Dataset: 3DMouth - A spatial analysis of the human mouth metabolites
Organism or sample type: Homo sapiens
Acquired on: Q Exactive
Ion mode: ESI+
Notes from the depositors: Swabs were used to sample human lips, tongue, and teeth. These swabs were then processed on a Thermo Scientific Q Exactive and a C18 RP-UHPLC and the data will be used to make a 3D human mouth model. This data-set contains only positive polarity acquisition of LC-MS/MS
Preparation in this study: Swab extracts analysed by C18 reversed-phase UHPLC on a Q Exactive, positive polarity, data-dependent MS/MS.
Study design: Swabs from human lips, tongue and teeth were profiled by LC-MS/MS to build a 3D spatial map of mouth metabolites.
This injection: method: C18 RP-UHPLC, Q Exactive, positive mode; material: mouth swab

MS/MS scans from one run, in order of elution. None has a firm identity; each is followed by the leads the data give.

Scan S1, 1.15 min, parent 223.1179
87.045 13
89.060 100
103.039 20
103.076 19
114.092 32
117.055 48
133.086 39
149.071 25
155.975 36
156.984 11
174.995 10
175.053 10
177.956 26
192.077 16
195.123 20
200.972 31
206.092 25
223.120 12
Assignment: Tentatively 2-[2-[2-(2-hydroxyethoxy)ethoxy]ethoxy]ethyl formate, O=COCCOCCOCCOCCO or a related isomer (C9H18O6, [M+H]+).
Assigned peaks: 87.045 = C4H7O2+ loss of C5H12O4; 89.060 = C4H9O2+ loss of C5H10O4; 103.039 = C4H7O3+ loss of C5H12O3; 103.076 = C5H11O2+ loss of C4H8O4; 117.055 = C5H9O3+ loss of C4H10O3; 195.123 = C8H19O5+ loss of CO; 223.120 = C9H19O6+ precursor
Possible structures for C9H18O6 [M+H]+ (probability): 2-[2-[2-(2-hydroxyethoxy)ethoxy]ethoxy]ethyl formate, O=COCCOCCOCCOCCO: 0.30; other: 0.70

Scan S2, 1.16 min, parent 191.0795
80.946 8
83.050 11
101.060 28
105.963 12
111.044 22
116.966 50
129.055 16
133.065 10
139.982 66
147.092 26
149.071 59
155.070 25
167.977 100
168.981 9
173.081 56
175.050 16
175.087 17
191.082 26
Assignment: By mass alone: 147.092 C9H11N2+, 111.044 C6H7O2+, 101.060 C5H9O2+. Formula: undetermined. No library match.

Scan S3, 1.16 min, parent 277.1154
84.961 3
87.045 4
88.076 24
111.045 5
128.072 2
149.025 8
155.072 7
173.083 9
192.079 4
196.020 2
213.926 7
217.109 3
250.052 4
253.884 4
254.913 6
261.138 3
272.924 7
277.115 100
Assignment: Composition C12H18N2NaO4+; not identified further. Another ion of the same compound would help confirm this.

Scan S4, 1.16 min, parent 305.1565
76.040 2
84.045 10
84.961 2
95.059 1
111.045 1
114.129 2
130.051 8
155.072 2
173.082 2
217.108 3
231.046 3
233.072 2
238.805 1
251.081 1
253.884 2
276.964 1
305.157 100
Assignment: Best ion formula, uncertain: C12H26NaO7+. A better scan would help confirm this.

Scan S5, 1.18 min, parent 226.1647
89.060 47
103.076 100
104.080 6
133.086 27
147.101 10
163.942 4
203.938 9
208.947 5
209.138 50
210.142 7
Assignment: [M+NH4]+ of C9H20O5, probably COCCOCCOCCOCCO.
Assigned peaks: 89.060 = C4H9O2+ loss of C5H15NO3; 103.076 = C5H11O2+ (*CCOCCOC); 147.101 = C7H15O3+ (*CCOCCOCCOC); 209.138 = C9H21O5+ loss of NH3
Possible structures for C9H20O5 [M+NH4]+ (probability): COCCOCCOCCOCCO: 0.81; other: 0.19

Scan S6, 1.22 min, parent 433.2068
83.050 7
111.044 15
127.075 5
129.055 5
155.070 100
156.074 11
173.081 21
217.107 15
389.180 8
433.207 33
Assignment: Tentatively 1,4,7,14,17,20-hexaoxacyclohexacosane-8,13,21,26-tetrone, O=C1CCCCC(=O)OCCOCCOC(=O)CCCCC(=O)OCCOCCO1 (C20H32O10, [M+H]+).
Assigned peaks: 83.050 = C5H7O+; 111.044 = C6H7O2+; 127.075 = C7H11O2+; 129.055 = C6H9O3+; 173.081 = C8H13O4+; 217.107 = C10H17O5+; 389.180 = C18H29O9+ loss of C2H4O; 433.207 = C20H33O10+ precursor
Possible structures for C20H32O10 [M+H]+ (probability): 1,4,7,14,17,20-hexaoxacyclohexacosane-8,13,21,26-tetrone, O=C1CCCCC(=O)OCCOCCOC(=O)CCCCC(=O)OCCOCCO1: 0.67; other: 0.33

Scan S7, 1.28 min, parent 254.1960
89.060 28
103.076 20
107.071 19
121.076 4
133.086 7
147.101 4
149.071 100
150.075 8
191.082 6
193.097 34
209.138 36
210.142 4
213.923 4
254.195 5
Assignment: Best ion formula, uncertain: C11H28NO5+. A better scan would help confirm this. Much of the strong signal is not assigned to this ion.

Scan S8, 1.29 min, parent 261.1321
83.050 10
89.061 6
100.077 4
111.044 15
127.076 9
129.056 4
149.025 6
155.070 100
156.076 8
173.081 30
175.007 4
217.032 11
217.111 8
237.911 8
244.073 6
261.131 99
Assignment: Reads as magnesium adduct ion (MgC12H19N3O2+).

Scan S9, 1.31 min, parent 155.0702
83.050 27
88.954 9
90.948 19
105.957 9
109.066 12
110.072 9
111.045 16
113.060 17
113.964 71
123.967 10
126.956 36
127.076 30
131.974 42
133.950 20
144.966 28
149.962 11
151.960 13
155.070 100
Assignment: Best ion formula, uncertain: C8H11O3+. A better scan would help confirm this. Much of the strong signal is not assigned to this ion.

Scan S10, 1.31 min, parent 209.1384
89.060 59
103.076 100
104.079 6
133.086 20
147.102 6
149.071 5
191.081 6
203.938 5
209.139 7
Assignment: [M+H]+ of C9H20O5, probably COCCOCCOCCOCCO. Likely class: Organooxygen compounds.
Assigned peaks: 89.060 = C4H9O2+ loss of C5H12O3; 103.076 = C5H11O2+ (*CCOCCOC); 147.102 = C7H15O3+ (*CCOCCOCCOC); 209.139 = C9H21O5+ precursor
Possible structures for C9H20O5 [M+H]+ (probability): COCCOCCOCCOCCO: 0.74; other: 0.26

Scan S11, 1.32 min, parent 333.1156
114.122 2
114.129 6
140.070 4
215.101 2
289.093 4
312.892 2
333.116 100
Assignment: Best ion formula, uncertain: C12H22NaO9+. A better scan would help confirm this.

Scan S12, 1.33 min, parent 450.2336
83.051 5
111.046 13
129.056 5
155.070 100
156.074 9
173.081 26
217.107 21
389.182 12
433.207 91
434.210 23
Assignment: [M+NH4]+ of C20H32O10, probably 1,4,7,14,17,20-hexaoxacyclohexacosane-8,13,21,26-tetrone, O=C1CCCCC(=O)OCCOCCOC(=O)CCCCC(=O)OCCOCCO1. Likely class: Carboxylic acids and derivatives.
Assigned peaks: 173.081 = C8H13O4+; 217.107 = C10H17O5+; 389.182 = C18H29O9+ loss of C2H7NO; 433.207 = C20H33O10+ loss of NH3
Possible structures for C20H32O10 [M+NH4]+ (probability): 1,4,7,14,17,20-hexaoxacyclohexacosane-8,13,21,26-tetrone, O=C1CCCCC(=O)OCCOCCOC(=O)CCCCC(=O)OCCOCCO1: 0.74; other: 0.26

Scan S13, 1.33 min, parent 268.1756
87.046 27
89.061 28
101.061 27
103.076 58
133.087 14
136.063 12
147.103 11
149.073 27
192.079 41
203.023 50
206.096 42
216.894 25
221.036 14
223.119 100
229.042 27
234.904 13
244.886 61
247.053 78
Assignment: Composition C11H26NO6+; not identified further. A better scan would help confirm this. Much of the strong signal is not assigned to this ion.

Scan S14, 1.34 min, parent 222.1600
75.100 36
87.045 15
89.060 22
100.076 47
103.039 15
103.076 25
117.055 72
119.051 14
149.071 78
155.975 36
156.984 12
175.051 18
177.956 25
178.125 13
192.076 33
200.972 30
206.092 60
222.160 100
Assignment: Ion C12H20N3O+, likely [M+H]+ of C12H19N3O; structure open. Much of the strong signal is not assigned to this ion.

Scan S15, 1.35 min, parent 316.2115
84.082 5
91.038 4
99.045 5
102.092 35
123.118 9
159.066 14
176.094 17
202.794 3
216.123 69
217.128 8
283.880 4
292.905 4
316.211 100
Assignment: Tentatively COC(=O)CCC(=O)OCCN1C(C)(C)CC(O)CC1(C)C (C16H29NO5, [M+H]+).
Assigned peaks: 91.038 = C3H7O3+; 99.045 = C5H7O2+; 102.092 = C5H12NO+; 123.118 = C9H15+ loss of C7H15NO5; 159.066 = C7H11O4+ loss of C9H19NO; 216.123 = C10H18NO4+ loss of C6H12O; 316.211 = C16H30NO5+ precursor
Possible structures for C16H29NO5 [M+H]+ (probability): COC(=O)CCC(=O)OCCN1C(C)(C)CC(O)CC1(C)C: 0.63; C=C(CC(=O)OC)OOCCN1C(C)(C)CC(O)CC1(C)C: 0.06; COC(=O)CCC(=O)OCCN1C(C)(C)CCC(O)C1(C)C: 0.03; other: 0.28

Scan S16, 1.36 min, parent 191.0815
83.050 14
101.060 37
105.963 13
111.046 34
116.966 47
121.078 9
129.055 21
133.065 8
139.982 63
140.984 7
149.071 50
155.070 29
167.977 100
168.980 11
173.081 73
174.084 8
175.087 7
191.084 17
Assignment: Precursor loses C2H2O to 149.071. By mass alone: 83.050 C5H7O+. Formula: undetermined. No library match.

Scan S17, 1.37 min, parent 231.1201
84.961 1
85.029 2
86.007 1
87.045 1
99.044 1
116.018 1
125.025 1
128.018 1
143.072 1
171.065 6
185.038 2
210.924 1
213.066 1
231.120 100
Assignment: Composition C9H20NaO5+; not identified further. Another ion of the same compound would help confirm this.

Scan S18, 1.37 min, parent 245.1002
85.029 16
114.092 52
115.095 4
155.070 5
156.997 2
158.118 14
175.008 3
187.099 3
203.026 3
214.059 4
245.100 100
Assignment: By mass alone: 114.092 C6H12NO+. Formula: undetermined. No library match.

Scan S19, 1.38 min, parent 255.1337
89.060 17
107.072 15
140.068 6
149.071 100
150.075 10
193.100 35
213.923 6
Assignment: Best ion formula, uncertain: C12H19N2O4+. The call may need more than this one scan.
Assigned peaks: 89.060 = C4H9O2+ loss of C8H10N2O2; 149.071 = C8H9N2O+ loss of C4H10O3
Possible structures for C12H18N2O4 [M+H]+ (probability): Cc1ccc(NC(=O)OCCOCCO)cc1N: 0.11; Cc1ccc(N)cc1NC(=O)OCCOCCO: 0.08; other: 0.81

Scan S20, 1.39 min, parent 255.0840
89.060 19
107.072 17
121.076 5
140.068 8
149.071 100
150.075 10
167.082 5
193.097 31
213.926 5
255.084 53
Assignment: Best ion formula, uncertain: C10H16NaO6+. Another ion of the same compound would help confirm this. Much of the strong signal is not assigned to this ion.

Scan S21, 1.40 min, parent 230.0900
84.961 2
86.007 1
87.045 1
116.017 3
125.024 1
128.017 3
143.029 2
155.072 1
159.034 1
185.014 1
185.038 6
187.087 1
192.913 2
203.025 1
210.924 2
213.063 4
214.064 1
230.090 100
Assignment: Composition C10H13N3NaO2+; not identified further. Another ion of the same compound would help confirm this.

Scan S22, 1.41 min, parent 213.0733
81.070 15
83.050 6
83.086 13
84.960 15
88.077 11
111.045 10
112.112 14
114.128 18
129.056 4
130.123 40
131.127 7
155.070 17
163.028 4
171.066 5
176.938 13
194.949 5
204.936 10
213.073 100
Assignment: Best ion formula, uncertain: C8H14NaO5+. A better scan would help confirm this.

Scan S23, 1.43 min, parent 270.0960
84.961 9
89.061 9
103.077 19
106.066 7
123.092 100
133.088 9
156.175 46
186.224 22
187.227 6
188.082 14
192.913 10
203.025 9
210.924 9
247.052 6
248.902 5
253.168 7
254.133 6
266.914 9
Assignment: By mass alone: 123.092 C7H11N2+. Formula: undetermined. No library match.

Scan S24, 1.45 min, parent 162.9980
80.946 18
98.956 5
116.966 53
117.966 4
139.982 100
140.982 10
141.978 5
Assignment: Reads as inorganic or metal-containing ion.

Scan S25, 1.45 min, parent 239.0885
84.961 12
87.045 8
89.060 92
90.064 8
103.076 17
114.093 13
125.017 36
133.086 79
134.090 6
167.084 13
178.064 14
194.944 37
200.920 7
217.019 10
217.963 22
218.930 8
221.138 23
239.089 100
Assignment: Tentatively Lactone G (AA-DEG), O=C1CCCCC(=O)OCCOCCO1 (C10H16O5, [M+Na]+). Another ion of the same compound would help confirm this.
Assigned peaks: 89.060 = C4H9O2+ loss of C6H7NaO3; 103.076 = C5H11O2+ loss of C5H5NaO3; 239.089 = C10H16NaO5+ precursor
